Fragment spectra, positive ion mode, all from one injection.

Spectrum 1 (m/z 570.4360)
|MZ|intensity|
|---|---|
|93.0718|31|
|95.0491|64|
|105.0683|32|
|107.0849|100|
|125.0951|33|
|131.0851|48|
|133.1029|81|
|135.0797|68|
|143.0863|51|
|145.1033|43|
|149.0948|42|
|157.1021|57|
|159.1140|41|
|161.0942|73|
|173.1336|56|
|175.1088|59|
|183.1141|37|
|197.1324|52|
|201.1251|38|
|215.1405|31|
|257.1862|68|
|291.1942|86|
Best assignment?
Ion C32H60NO7+, likely [M+NH4]+ of C32H56O7; structure open. This scan alone may not settle the call. Retention 12.9 min.
Annotated peaks: m/z 95.0491 C6H7O+ | m/z 105.0683 C8H9+ | m/z 107.0849 C8H11+ | m/z 125.0951 C8H13O+ | m/z 131.0851 C10H11+ | m/z 135.0797 C9H11O+ | m/z 143.0863 C11H11+ | m/z 149.0948 C10H13O+ | m/z 157.1021 C12H13+ | m/z 161.0942 C11H13O+ | m/z 173.1336 C13H17+ | m/z 197.1324 C15H17+ | m/z 201.1251 C14H17O+ | m/z 215.1405 C15H19O+ | m/z 291.1942 C18H27O3+

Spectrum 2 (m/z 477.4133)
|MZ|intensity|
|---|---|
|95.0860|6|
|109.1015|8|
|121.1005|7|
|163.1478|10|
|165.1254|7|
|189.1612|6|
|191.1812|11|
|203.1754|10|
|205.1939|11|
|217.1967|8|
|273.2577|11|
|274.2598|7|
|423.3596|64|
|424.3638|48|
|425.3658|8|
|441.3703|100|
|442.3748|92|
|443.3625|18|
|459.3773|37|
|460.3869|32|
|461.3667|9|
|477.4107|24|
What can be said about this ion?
Ion C30H54NO3+, likely [M+NH4]+ of C30H50O3; structure open. The selected precursor is its M+1 isotope peak. Retention 13.0 min.

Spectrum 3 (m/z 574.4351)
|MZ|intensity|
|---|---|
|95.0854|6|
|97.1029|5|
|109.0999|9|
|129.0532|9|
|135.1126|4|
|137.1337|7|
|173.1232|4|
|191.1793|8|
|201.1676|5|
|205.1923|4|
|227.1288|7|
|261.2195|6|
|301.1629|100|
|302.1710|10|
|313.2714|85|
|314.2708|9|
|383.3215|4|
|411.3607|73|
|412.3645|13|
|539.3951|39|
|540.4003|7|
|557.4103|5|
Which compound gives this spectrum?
Tentative composition C31H60NO8+. Retention 12.9 min.
Annotated peaks: m/z 95.0854 C7H11+ | m/z 109.0999 C8H13+ | m/z 129.0532 C6H9O3+ | m/z 137.1337 C10H17+ | m/z 205.1923 C15H25+ | m/z 227.1288 C12H19O4+ | m/z 261.2195 C18H29O+ | m/z 301.1629 C15H25O6+ | m/z 313.2714 C19H37O3+ | m/z 314.2708 C18H36NO3+ | m/z 411.3607 C29H47O+ | m/z 539.3951 C31H55O7+

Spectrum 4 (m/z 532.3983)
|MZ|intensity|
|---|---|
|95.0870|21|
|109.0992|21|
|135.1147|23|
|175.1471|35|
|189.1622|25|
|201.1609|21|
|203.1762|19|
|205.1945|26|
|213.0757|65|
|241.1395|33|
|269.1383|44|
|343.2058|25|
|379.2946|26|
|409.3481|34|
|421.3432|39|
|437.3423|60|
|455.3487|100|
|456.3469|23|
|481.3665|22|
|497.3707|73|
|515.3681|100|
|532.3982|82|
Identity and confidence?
Tentative composition C32H54NO5+. Retention 13.0 min.
Annotated peaks: m/z 95.0870 C7H11+ | m/z 109.0992 C8H13+ | m/z 175.1471 C13H19+ | m/z 205.1945 C15H25+ | m/z 213.0757 C10H13O5+ | m/z 269.1383 C14H21O5+ | m/z 409.3481 C29H45O+ | m/z 421.3432 C30H45O+ | m/z 437.3423 C30H45O2+ | m/z 455.3487 C30H47O3+ | m/z 456.3469 C29H46NO3+ | m/z 515.3681 C32H51O5+ | m/z 532.3982 precursor
Candidates for C32H50O5 [M+NH4]+, with the chance of each: 13% 2alpha-hydroxy-3beta-acetyloxy-betulic acid, C=C(C)C1CCC2(C(=O)O)CCC3(C)C(CCC4C5(C)CC(O)C(OC(C)=O)C(C)(C)C5CCC43C)C12 | 4% COC(=O)C12CCC(C)C(C)C1C1=CCC3C4(C)CCC(O)C(C)(C(=O)OC)C4CCC3(C)C1(C)CC2 | 4% C=C(C)C1CCC2(C(=O)O)CCC3(C)C(CCC4C5(C)CCC(O)C(C)(COC(C)=O)C5CCC43C)C12 | 79% other

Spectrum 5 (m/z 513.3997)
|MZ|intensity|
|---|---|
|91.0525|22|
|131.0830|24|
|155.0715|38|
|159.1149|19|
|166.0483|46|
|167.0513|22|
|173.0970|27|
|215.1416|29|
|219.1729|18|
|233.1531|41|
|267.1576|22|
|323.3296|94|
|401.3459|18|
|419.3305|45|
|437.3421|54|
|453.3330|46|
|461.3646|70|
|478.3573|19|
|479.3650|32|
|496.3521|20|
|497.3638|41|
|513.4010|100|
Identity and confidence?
Tentative composition C32H53N2O3+. Another ion of the same compound would help confirm this. Retention 13.0 min.
Annotated peaks: m/z 91.0525 C7H7+ | m/z 131.0830 C5H11N2O2+ | m/z 155.0715 C8H11O3+ | m/z 159.1149 C12H15+ | m/z 166.0483 C8H8NO3+ | m/z 173.0970 C12H13O+ | m/z 215.1416 C15H19O+ | m/z 219.1729 C15H23O+ | m/z 233.1531 C15H21O2+ | m/z 323.3296 C22H43O+ | m/z 437.3421 C30H45O2+ | m/z 453.3330 C30H45O3+ | m/z 479.3650 C31H47N2O2+ | m/z 513.4010 precursor

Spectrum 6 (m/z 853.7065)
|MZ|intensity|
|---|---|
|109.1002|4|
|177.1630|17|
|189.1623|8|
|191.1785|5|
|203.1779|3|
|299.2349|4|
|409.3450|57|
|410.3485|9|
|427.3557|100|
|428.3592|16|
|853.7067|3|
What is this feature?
Tentative composition C58H93O4+. Retention 12.6 min.
Annotated peaks: m/z 109.1002 C8H13+ | m/z 177.1630 C13H21+ | m/z 409.3450 C29H45O+ | m/z 427.3557 C29H47O2+ | m/z 853.7067 precursor

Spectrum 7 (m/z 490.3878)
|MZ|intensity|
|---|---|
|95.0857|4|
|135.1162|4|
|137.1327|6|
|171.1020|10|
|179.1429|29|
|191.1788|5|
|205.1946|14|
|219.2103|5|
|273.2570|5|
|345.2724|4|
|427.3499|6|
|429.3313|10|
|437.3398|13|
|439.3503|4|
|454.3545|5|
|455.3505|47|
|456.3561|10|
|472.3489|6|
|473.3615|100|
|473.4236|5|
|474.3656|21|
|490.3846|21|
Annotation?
Tentative composition C30H52NO4+. Retention 13.2 min.
Annotated peaks: m/z 95.0857 C7H11+ | m/z 137.1327 C10H17+ | m/z 171.1020 C9H15O3+ | m/z 179.1429 C12H19O+ | m/z 205.1946 C15H25+ | m/z 219.2103 C16H27+ | m/z 273.2570 C20H33+ | m/z 429.3313 C28H45O3+ | m/z 437.3398 C30H45O2+ | m/z 455.3505 C30H47O3+ | m/z 473.3615 C30H49O4+ | m/z 490.3846 precursor

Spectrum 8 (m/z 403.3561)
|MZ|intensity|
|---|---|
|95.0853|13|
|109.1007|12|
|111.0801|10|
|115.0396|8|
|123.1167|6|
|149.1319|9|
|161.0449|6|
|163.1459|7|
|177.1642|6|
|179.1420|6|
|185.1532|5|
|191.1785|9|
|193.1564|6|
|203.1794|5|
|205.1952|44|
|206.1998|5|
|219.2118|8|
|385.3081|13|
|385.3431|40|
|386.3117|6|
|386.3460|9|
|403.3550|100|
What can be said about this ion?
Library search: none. Tentative formulas, best first: C27H47O2+, score 0.89; C22H47N2O4+, score 0.09. Under C27H47O2+: fragment formulas: 385.3431 C27H45O+, 219.2118 C16H27+, 205.1952 C15H25+, 193.1564 C13H21O+, 185.1532 C11H21O2+, 179.1420 C12H19O+, 177.1642 C13H21+, 111.0801 C7H11O+, 109.1007 C8H13+, 95.0853 C7H11+. Neutral losses: H2O to 385.3431. Retention 12.6 min.

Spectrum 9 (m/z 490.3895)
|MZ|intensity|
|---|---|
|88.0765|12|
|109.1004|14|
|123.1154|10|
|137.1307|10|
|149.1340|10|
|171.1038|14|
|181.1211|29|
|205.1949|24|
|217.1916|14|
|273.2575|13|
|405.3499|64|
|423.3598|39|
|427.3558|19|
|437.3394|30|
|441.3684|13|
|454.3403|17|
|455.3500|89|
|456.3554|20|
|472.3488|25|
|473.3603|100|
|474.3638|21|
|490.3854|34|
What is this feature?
Tentative composition C30H52NO4+. Retention 12.7 min.
Annotated peaks: m/z 88.0765 C4H10NO+ | m/z 109.1004 C8H13+ | m/z 137.1307 C10H17+ | m/z 181.1211 C11H17O2+ | m/z 205.1949 C15H25+ | m/z 273.2575 C20H33+ | m/z 427.3558 C29H47O2+ | m/z 437.3394 C30H45O2+ | m/z 455.3500 C30H47O3+ | m/z 473.3603 C30H49O4+ | m/z 490.3854 precursor

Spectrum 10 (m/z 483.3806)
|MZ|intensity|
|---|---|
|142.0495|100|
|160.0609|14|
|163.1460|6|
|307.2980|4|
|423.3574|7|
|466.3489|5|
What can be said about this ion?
Tentative composition C32H51O3+. Another ion of the same compound would help confirm this. Much of the strong signal is not assigned to this ion. Retention 12.9 min.

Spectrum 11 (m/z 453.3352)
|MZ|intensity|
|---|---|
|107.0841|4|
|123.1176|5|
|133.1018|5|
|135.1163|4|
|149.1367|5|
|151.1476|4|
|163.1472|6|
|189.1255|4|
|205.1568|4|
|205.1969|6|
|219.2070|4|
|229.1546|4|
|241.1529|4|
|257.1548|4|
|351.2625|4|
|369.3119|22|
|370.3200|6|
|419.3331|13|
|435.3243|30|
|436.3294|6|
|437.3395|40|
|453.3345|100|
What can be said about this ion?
Tentative composition C30H45O3+. Retention 12.7 min.
Annotated peaks: m/z 107.0841 C8H11+ | m/z 133.1018 C10H13+ | m/z 151.1476 C11H19+ | m/z 189.1255 C13H17O+ | m/z 205.1568 C14H21O+ | m/z 205.1969 C15H25+ | m/z 257.1548 C17H21O2+ | m/z 369.3119 C26H41O+ | m/z 435.3243 C30H43O2+ | m/z 453.3345 precursor

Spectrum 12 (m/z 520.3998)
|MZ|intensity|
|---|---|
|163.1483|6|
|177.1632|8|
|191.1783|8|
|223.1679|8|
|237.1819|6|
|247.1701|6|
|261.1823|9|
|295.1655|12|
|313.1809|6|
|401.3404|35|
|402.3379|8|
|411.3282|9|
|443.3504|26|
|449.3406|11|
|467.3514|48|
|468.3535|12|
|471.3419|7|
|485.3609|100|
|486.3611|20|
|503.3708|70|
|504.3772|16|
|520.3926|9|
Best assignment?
Tentative composition C31H54NO5+. Retention 13.2 min.
Annotated peaks: m/z 177.1632 C13H21+ | m/z 223.1679 C14H23O2+ | m/z 237.1819 C15H25O2+ | m/z 247.1701 C16H23O2+ | m/z 261.1823 C17H25O2+ | m/z 401.3404 C27H45O2+ | m/z 402.3379 C26H44NO2+ | m/z 411.3282 C28H43O2+ | m/z 443.3504 C29H47O3+ | m/z 449.3406 C31H45O2+ | m/z 467.3514 C31H47O3+ | m/z 471.3419 C30H47O4+ | m/z 485.3609 C31H49O4+ | m/z 486.3611 C30H48NO4+ | m/z 503.3708 C31H51O5+ | m/z 520.3926 precursor

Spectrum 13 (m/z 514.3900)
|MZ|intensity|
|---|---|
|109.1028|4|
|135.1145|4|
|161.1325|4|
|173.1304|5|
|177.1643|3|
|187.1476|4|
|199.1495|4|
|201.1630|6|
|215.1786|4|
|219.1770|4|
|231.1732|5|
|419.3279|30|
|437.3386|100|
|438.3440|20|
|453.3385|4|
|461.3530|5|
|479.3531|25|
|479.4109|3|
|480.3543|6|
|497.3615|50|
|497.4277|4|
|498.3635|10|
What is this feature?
Tentative composition C32H52NO4+. Retention 12.7 min.
Annotated peaks: m/z 173.1304 C13H17+ | m/z 187.1476 C14H19+ | m/z 201.1630 C15H21+ | m/z 231.1732 C16H23O+ | m/z 419.3279 C30H43O+ | m/z 437.3386 C30H45O2+ | m/z 479.3531 C32H47O3+ | m/z 497.3615 C32H49O4+

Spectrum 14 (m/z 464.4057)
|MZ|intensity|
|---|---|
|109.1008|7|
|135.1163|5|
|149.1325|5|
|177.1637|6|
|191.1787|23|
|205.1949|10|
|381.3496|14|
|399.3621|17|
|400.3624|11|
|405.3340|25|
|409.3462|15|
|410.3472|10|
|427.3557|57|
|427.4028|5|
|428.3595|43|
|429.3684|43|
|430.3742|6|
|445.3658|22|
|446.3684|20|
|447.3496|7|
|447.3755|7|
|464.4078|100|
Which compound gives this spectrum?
Tentative composition C29H54NO3+. Another ion of the same compound would help confirm this. Retention 13.0 min.
Annotated peaks: m/z 109.1008 C8H13+ | m/z 177.1637 C13H21+ | m/z 205.1949 C15H25+ | m/z 381.3496 C28H45+ | m/z 399.3621 C28H47O+ | m/z 405.3340 C26H45O3+ | m/z 429.3684 C29H49O2+ | m/z 464.4078 precursor

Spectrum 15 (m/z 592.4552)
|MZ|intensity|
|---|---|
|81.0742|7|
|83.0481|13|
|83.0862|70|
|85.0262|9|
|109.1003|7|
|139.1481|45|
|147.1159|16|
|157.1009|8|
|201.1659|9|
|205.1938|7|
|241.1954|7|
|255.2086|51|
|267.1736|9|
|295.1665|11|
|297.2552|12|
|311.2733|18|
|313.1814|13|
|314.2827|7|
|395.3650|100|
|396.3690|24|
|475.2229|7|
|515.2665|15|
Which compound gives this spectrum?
[M+NH4]+ of C35H58O6; probably Stigmasterol glucoside, CCC(C=CC(C)C1CCC2C3CC=C4CC(OC5OC(CO)C(O)C(O)C5O)CCC4(C)C3CCC12C)C(C)C or a near isomer. Likely class: Steroids and steroid derivatives. Retention 13.3 min.
Annotated peaks: m/z 83.0481 C5H7O+ | m/z 83.0862 C6H11+ | m/z 109.1003 C8H13+ | m/z 139.1481 C10H19+ | m/z 147.1159 C11H15+ | m/z 157.1009 C12H13+ | m/z 205.1938 C15H25+ | m/z 241.1954 C18H25+ | m/z 255.2086 C19H27+ | m/z 267.1736 C19H23O+ | m/z 295.1665 C20H23O2+ | m/z 297.2552 C22H33+ | m/z 311.2733 C23H35+ | m/z 313.1814 C20H25O3+ | m/z 314.2827 C22H36N+ | m/z 395.3650 C29H47+

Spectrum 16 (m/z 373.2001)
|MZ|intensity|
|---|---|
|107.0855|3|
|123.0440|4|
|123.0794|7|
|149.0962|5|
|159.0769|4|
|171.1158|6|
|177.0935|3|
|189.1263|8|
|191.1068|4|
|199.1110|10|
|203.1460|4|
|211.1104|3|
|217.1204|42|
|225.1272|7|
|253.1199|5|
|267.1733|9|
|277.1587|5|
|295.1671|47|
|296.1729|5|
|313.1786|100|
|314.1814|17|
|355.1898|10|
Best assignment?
Ion C22H29O5+, likely [M+H]+ of C22H28O5; structure open. Retention 13.1 min.
Annotated peaks: m/z 123.0440 C7H7O2+ | m/z 123.0794 C8H11O+ | m/z 149.0962 C10H13O+ | m/z 171.1158 C13H15+ | m/z 189.1263 C13H17O+ | m/z 199.1110 C14H15O+ | m/z 217.1204 C14H17O2+ | m/z 225.1272 C16H17O+ | m/z 253.1199 C17H17O2+ | m/z 267.1733 C19H23O+ | m/z 277.1587 C20H21O+ | m/z 295.1671 C20H23O2+ | m/z 313.1786 C20H25O3+ | m/z 355.1898 C22H27O4+

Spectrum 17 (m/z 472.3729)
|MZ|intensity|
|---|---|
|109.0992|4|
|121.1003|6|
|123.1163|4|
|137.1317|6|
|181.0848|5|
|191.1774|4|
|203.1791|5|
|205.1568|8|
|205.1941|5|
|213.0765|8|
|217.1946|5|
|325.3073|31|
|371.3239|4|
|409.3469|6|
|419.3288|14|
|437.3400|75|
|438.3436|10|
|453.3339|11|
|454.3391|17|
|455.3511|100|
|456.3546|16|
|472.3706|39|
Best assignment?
Ion C30H50NO3+, likely [M+NH4]+ of C30H46O3; structure open. This scan alone may not settle the call. Retention 12.6 min.
Annotated peaks: m/z 109.0992 C8H13+ | m/z 137.1317 C10H17+ | m/z 181.0848 C10H13O3+ | m/z 205.1568 C14H21O+ | m/z 205.1941 C15H25+ | m/z 217.1946 C16H25+ | m/z 325.3073 C21H41O2+ | m/z 409.3469 C29H45O+ | m/z 419.3288 C30H43O+ | m/z 437.3400 C30H45O2+ | m/z 455.3511 C30H47O3+

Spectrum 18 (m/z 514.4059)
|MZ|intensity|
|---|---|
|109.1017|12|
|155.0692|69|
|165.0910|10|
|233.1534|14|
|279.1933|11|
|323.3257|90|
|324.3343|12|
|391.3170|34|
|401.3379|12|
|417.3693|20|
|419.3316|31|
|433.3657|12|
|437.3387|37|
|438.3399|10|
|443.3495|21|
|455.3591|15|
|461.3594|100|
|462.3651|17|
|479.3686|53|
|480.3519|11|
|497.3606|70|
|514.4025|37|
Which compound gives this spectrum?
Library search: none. No confident formula. Neutral losses: H2O + NH3 to 479.3686. Low-mass fragments fit 109.1017 C8H13+. Retention 13.1 min.

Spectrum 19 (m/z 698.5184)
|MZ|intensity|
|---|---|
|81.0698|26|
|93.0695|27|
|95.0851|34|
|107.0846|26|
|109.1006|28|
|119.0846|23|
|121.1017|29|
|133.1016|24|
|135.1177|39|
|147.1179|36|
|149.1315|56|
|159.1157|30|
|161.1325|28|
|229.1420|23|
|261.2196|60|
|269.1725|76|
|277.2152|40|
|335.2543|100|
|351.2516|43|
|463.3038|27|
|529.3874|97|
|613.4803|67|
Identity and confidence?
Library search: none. No confident formula. Retention 13.1 min.

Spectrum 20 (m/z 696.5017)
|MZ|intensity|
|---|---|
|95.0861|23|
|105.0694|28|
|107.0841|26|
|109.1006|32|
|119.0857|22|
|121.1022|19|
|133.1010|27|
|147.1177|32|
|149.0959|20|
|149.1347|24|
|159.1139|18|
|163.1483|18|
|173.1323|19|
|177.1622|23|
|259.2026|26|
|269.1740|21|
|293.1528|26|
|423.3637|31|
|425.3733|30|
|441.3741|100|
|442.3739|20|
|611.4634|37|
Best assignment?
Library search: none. No confident formula. Low-mass fragments fit 95.0861 C7H11+. Retention 12.7 min.

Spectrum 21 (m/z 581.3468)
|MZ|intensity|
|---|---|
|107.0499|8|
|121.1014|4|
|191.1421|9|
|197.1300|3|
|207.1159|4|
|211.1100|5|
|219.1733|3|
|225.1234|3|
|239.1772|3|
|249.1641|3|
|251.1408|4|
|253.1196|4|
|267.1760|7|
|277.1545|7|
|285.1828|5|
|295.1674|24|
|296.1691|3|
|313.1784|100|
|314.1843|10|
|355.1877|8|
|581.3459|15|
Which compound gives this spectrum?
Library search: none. Tentative formulas, best first: C28H54O10P+, score 0.16. Retention 13.2 min.

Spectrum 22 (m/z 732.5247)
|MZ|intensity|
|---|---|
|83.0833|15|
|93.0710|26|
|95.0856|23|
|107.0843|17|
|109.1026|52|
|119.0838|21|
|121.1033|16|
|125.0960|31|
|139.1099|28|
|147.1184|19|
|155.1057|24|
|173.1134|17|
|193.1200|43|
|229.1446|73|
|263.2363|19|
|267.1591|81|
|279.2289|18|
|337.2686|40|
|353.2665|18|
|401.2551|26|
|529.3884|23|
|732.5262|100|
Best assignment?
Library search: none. No confident formula. Low-mass fragments fit 109.1026 C8H13+, 93.0710 C7H9+. Retention 13.3 min.

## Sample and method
Source given for the study: eudicotyledons
MS platform: Maxis II q-TOF
Preparation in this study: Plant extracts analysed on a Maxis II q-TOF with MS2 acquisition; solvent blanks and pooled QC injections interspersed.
Title: Various plant parts
